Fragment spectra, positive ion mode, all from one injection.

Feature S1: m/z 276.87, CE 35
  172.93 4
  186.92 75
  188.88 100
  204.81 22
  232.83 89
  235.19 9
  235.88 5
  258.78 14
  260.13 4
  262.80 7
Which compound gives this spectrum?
Reads as inorganic or metal-containing ion. Confidence 0.65. Elutes at 105.5 min.

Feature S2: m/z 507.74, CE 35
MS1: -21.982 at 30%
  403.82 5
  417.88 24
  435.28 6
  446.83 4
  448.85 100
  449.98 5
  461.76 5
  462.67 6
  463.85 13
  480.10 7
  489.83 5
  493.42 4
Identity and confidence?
Reads as inorganic or metal-containing ion. Confidence 0.65. Elutes at 105.5 min.

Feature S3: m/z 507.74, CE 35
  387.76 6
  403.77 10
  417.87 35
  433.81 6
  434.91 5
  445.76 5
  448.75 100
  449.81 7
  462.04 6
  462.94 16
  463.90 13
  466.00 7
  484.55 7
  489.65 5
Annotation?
Reads as inorganic or metal-containing ion. Confidence 0.65. Elutes at 105.6 min.

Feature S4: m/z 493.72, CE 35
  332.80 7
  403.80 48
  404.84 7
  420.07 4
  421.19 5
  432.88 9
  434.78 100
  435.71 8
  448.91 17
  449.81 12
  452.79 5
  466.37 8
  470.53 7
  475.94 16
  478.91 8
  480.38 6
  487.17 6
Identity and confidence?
Reads as inorganic or metal-containing ion. Confidence 0.65. Elutes at 105.6 min.

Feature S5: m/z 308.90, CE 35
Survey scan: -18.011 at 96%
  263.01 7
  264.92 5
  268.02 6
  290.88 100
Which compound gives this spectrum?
Reads as inorganic or metal-containing ion. Confidence 0.65. Elutes at 105.6 min.

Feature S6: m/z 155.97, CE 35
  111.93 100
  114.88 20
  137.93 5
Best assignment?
Reads as inorganic or metal-containing ion. Confidence 0.65. Elutes at 105.6 min.

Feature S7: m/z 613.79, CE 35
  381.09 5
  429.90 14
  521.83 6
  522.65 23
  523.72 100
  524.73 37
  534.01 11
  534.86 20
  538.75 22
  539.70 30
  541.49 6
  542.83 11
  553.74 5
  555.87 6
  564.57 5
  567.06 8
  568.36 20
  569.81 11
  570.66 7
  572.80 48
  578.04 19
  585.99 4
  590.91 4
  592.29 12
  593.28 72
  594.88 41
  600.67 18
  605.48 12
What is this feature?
Reads as inorganic or metal-containing ion. Confidence 0.65. The spectrum may be mixed. Elutes at 105.7 min.

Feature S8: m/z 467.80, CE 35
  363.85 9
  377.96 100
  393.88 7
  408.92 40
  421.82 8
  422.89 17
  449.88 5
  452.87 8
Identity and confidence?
Reads as inorganic or metal-containing ion. Confidence 0.65. Elutes at 105.7 min.

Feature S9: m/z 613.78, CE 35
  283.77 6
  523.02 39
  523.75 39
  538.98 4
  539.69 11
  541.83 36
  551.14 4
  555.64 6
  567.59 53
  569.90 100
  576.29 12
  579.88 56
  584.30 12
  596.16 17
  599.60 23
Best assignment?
Reads as inorganic or metal-containing ion. Confidence 0.65. The spectrum may be mixed. Elutes at 105.7 min.

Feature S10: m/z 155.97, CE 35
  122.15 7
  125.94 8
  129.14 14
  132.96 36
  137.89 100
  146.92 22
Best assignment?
Reads as inorganic or metal-containing ion. Confidence 0.65. The spectrum may be mixed. Elutes at 105.7 min.

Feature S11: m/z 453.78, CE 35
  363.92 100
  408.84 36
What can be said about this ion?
Reads as inorganic or metal-containing ion. Confidence 0.65. Elutes at 105.7 min.

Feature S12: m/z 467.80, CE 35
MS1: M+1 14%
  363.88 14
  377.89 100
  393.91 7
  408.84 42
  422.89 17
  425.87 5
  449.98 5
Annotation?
Reads as inorganic or metal-containing ion. Confidence 0.65. Elutes at 105.8 min.

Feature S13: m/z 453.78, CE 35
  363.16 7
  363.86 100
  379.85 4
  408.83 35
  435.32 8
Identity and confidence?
Reads as inorganic or metal-containing ion. Confidence 0.65. Elutes at 105.8 min.

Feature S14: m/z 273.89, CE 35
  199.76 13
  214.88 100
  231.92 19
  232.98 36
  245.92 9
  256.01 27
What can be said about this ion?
Reads as inorganic or metal-containing ion. Confidence 0.65. Elutes at 105.8 min.

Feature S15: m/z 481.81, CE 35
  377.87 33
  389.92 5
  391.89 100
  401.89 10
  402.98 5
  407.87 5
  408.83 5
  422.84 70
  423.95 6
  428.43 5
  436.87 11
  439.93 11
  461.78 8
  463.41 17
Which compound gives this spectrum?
Reads as inorganic or metal-containing ion. Confidence 0.65. The spectrum may be mixed. Elutes at 105.9 min.

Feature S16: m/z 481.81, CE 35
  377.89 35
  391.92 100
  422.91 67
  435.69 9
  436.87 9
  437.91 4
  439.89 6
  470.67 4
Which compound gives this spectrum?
Reads as inorganic or metal-containing ion. Confidence 0.65. The spectrum may be mixed. Elutes at 105.9 min.

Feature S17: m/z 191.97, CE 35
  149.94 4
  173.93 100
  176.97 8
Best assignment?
Reads as inorganic or metal-containing ion. Confidence 0.65. The spectrum may be mixed. Elutes at 105.9 min.

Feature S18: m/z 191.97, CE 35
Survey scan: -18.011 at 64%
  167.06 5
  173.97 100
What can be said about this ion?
Reads as inorganic or metal-containing ion. Confidence 0.65. Elutes at 105.9 min.

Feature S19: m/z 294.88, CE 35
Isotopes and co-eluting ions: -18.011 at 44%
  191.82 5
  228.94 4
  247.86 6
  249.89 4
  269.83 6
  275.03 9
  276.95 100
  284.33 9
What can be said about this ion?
Reads as inorganic or metal-containing ion. Confidence 0.65. Elutes at 106.0 min.

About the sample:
MS platform: LTQ-FT (Thermo Fisher Scientific)
Run details: blank or medium control
Study: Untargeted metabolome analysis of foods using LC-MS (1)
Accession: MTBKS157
